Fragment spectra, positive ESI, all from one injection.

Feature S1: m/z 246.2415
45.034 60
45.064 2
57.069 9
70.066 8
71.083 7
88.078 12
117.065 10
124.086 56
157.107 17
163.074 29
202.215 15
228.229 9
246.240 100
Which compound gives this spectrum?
Ion formula probably C14H32NO2+.

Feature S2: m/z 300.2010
45.034 100 C2H5O+
84.080 6
89.060 92 C4H9O2+
107.087 5 C8H11+
121.062 4
124.083 5
133.084 37 C6H13O3+
134.085 3
141.050 2
177.111 17
210.185 31
210.223 1
238.178 1
261.149 4
283.177 10 C12H27O7+
Identity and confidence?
[M+NH4]+ of C12H26O7, probably Hexaethylene glycol, OCCOCCOCCOCCOCCOCCO. Confidence 0.89.
Structure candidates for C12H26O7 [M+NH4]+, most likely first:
- 89% Hexaethylene glycol, OCCOCCOCCOCCOCCOCCO
- 11% none of these

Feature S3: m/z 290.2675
56.050 37 C3H6N+
57.069 13 C4H9+
58.066 15 C3H8N+
60.043 4 C2H6NO+
68.053 9
71.086 32 C5H11+
74.059 9 C3H8NO+
83.063 1
88.076 20 C4H10NO+
122.077 8
160.083 8
161.135 6
171.119 4
186.132 8
242.244 100
242.303 2
243.249 11
290.270 71 C16H36NO3+ (precursor)
Identity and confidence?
Composition C16H36NO3+; not identified further. This scan alone may not settle the call. Confidence 0.98.

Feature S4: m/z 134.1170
64.928 44
86.096 100 C5H12N+
107.058 27
107.108 1
134.118 29 C6H16NO2+ (precursor)
What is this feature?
Composition C6H16NO2+; not identified further. Class: Organonitrogen compounds. This scan alone may not settle the call. Confidence 0.98.

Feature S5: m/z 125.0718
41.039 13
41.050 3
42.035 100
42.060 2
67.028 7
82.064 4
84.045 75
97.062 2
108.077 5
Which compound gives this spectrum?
Low-mass fragments fit 84.045 C4H6NO+, 67.028 C3H3N2+, 42.035 C2H4N+, 41.039 C3H5+. Often a marker: 84.045 (glutamate or glutamine fragment); isomers are possible.

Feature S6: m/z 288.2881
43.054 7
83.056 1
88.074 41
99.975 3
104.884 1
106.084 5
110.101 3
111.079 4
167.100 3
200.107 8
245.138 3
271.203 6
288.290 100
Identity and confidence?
Ion formula probably C17H38NO2+.

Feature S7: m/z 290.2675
56.050 20 C3H6N+
57.070 10 C4H9+
58.066 41 C3H8N+
58.087 3
71.086 6 C5H11+
83.084 10 C6H11+
100.111 9 C6H14N+
118.086 10 C5H12NO2+
122.081 13 C4H12NO3+
139.070 4
172.120 8
210.218 5
218.065 5
228.195 4 C13H26NO2+
232.050 10
242.246 100 C15H32NO+
243.250 11
272.255 10 C16H34NO2+
290.271 76 C16H36NO3+ (precursor)
What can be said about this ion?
Ion C16H36NO3+, likely [M+H]+ of C16H35NO3; structure open. Class: Organonitrogen compounds. Confidence 0.85.
Structure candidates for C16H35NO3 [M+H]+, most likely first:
- 49% N,N-bis(2-hydroxyethyl)dodecan-1-amine oxide, CCCCCCCCCCCC[N+]([O-])(CCO)CCO
- 51% none of these

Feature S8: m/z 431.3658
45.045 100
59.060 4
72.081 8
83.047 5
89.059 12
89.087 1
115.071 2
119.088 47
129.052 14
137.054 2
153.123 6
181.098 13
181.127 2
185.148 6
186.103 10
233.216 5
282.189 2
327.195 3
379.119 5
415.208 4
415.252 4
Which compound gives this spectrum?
Low-mass fragments fit 89.059 C4H9O2+, 72.081 C4H10N+.

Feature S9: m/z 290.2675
56.049 13 C3H6N+
57.070 19 C4H9+
74.061 47 C3H8NO+
74.099 1
86.060 19 C4H8NO+
88.075 10 C4H10NO+
118.086 3
122.083 29
124.084 6
162.123 6
216.972 2
228.228 6
242.247 100 C15H32NO+
242.305 2
244.227 12 C14H30NO2+
272.256 6 C16H34NO2+
290.271 70 C16H36NO3+ (precursor)
Identity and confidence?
Ion C16H36NO3+, likely [M+H]+ of C16H35NO3; structure open. Class: Organonitrogen compounds. Confidence 0.87.
Structure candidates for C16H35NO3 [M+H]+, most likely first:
- 49% N,N-bis(2-hydroxyethyl)dodecan-1-amine oxide, CCCCCCCCCCCC[N+]([O-])(CCO)CCO
- 51% none of these

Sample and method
Sample origin: Homo sapiens
MS platform: 6545 Q-TOF LC/MS
Study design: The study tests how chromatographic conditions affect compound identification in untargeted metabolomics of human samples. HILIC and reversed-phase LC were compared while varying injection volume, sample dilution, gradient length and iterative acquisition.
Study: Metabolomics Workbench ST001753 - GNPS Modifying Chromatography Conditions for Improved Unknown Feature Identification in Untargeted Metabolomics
